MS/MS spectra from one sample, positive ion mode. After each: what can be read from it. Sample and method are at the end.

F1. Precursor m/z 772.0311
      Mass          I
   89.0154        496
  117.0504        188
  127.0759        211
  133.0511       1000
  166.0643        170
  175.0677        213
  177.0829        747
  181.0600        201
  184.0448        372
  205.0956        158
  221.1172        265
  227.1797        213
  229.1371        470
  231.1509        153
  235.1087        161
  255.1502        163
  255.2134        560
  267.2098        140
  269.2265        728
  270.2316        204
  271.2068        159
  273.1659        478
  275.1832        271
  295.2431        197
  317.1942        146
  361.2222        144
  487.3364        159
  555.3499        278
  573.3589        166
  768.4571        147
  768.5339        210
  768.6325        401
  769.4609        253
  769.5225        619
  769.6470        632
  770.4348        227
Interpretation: Small ions: 127.0759 C7H11O2+. Elutes at 4.3 min.

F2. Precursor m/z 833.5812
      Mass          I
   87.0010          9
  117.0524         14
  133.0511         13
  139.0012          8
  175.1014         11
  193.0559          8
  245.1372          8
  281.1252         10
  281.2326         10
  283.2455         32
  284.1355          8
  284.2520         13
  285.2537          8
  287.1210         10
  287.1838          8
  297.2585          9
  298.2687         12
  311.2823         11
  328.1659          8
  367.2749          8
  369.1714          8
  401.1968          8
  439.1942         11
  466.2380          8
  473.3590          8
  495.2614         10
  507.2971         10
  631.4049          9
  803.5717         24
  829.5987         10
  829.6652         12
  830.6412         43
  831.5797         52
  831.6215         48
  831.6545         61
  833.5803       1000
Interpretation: Unassigned. Elutes at 4.9 min.

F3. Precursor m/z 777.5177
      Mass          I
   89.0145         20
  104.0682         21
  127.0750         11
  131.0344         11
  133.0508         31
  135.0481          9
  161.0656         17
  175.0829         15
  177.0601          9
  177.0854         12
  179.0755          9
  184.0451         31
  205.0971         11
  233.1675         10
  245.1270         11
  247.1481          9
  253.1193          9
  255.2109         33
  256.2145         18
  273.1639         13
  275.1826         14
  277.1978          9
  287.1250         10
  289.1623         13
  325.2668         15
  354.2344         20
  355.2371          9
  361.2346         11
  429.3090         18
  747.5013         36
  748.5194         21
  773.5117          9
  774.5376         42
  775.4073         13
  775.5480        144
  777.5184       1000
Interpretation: Small ions: 131.0344 C5H7O4+, 127.0750 C7H11O2+. Elutes at 4.2 min.

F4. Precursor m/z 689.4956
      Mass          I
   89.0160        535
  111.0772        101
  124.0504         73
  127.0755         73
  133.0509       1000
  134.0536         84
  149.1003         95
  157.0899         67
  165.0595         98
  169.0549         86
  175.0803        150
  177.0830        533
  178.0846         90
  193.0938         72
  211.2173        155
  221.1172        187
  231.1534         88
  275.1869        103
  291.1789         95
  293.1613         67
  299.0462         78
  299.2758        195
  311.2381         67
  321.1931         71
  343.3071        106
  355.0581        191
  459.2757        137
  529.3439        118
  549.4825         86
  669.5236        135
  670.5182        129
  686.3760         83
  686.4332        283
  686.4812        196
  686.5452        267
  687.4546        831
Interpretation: Small ions: 127.0755 C7H11O2+, 124.0504 C5H6N3O+. Elutes at 4.1 min.

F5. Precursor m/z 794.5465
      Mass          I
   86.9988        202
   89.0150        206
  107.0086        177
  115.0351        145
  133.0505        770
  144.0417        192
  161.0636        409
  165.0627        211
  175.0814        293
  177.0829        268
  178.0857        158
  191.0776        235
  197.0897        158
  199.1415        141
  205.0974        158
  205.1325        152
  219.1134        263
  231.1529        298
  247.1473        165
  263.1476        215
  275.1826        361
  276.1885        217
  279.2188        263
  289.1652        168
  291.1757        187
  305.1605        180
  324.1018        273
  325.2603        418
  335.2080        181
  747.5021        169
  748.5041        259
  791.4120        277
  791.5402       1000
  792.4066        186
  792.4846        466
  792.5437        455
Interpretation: Precursor loses C2H6O to 748.5041. Elutes at 4.0 min.

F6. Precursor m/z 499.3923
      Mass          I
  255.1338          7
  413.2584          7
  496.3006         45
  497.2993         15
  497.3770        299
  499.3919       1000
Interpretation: Ranked ion formulas (unconfirmed): C29H56O4P+ (score 0.10, explains 49%). Elutes at 4.4 min.

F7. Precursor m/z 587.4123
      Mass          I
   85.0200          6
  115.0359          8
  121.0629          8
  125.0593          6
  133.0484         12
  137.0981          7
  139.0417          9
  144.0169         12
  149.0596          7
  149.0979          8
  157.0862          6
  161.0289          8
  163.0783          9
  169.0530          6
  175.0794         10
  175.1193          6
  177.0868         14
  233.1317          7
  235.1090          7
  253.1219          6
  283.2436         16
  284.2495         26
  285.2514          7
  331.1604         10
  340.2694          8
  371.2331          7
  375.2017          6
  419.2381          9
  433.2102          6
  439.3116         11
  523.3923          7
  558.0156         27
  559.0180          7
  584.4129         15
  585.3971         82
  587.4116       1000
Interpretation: Small ions: 157.0862 C8H13O3+, 125.0593 C7H9O2+. Elutes at 4.0 min.

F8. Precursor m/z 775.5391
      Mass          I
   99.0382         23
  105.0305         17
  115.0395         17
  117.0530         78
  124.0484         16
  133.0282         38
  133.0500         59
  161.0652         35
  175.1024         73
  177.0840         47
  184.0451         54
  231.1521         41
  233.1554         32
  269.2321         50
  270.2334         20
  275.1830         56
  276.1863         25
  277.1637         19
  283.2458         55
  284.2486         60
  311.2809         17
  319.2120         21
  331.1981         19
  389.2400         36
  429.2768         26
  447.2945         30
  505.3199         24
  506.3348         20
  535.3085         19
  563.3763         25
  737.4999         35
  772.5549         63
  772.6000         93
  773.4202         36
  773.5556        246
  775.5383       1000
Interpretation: Small ions: 115.0395 C5H7O3+. Elutes at 4.8 min.

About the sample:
Source: Pseudo-nitzschia multistriata
Instrument: impact HD
Material: culture supernatant (exometabolome)
Extract: methanol; C18 solid phase extraction
Dataset: Pseudo-nitzschia multistriata
Keywords: Pseudo-nitzschia, Natural Products, Endometabolome, Exometabolome
Accession: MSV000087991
